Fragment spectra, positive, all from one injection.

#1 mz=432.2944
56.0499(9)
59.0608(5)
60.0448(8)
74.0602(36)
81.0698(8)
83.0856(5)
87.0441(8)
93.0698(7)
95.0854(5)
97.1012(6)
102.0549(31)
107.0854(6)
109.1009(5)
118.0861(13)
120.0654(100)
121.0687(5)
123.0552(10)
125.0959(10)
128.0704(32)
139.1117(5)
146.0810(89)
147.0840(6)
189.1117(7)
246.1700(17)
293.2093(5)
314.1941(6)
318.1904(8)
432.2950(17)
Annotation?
Tentative composition C22H42NO7+. A better scan would help confirm this. tR 3.3 min.
Peak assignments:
432.2950 precursor
318.1904 C15H28NO6+
314.1941 C16H28NO5+
246.1700 C12H24NO4+
189.1117 C9H17O4+
146.0810 C6H12NO3+
139.1117 C9H15O+
128.0704 C6H10NO2+
125.0959 C8H13O+
120.0654 C4H10NO3+
118.0861 C5H12NO2+
109.1009 C8H13+
107.0854 C8H11+
102.0549 C4H8NO2+
97.1012 C7H13+
95.0854 C7H11+
93.0698 C7H9+
87.0441 C4H7O2+
83.0856 C6H11+
81.0698 C6H9+
74.0602 C3H8NO+
60.0448 C2H6NO+
56.0499 C3H6N+

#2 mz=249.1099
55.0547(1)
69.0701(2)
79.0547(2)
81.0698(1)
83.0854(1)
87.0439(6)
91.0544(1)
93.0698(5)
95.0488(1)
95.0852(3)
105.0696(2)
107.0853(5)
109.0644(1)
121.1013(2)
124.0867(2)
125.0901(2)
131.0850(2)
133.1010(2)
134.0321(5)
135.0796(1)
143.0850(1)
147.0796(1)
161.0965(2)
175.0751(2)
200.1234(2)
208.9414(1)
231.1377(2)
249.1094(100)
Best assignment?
Tentative composition C12H18NaO4+. tR 3.3 min.
Peak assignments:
249.1094 precursor
175.0751 C11H11O2+ (CH7NaO2 lost)
161.0965 C11H13O+ (CH5NaO3 lost)
147.0796 C10H11O+
143.0850 C11H11+
135.0796 C9H11O+
133.1010 C10H13+
131.0850 C10H11+
109.0644 C7H9O+
107.0853 C8H11+
105.0696 C8H9+
95.0852 C7H11+
95.0488 C6H7O+
93.0698 C7H9+
91.0544 C7H7+
87.0439 C4H7O2+
83.0854 C6H11+
81.0698 C6H9+
79.0547 C6H7+
69.0701 C5H9+
55.0547 C4H7+

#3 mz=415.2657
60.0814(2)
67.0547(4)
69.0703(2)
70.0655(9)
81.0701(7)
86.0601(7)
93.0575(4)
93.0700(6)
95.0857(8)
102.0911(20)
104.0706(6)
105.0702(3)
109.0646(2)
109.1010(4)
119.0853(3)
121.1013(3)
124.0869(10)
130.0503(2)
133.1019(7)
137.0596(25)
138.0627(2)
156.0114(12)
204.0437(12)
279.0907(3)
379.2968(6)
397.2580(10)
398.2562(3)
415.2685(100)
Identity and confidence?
Fragments with one fitting formula: 133.1019 C10H13+, 130.0503 C5H8NO3+, 119.0853 C9H11+, 109.1010 C8H13+, 105.0702 C8H9+, 104.0706 C4H10NO2+, 95.0857 C7H11+, 93.0700 C7H9+, 86.0601 C4H8NO+, 81.0701 C6H9+, 70.0655 C4H8N+, 69.0703 C5H9+, 67.0547 C5H7+, 60.0814 C3H10N+. Possible markers: 70.0655 (proline immonium). tR 3.3 min.

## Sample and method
Organism or sample type: Mus musculus
Acquired on: Q Exactive
Method: C18 UHPLC, Q Exactive, positive mode
Strain: C57BL/6N
Material: feces
Study: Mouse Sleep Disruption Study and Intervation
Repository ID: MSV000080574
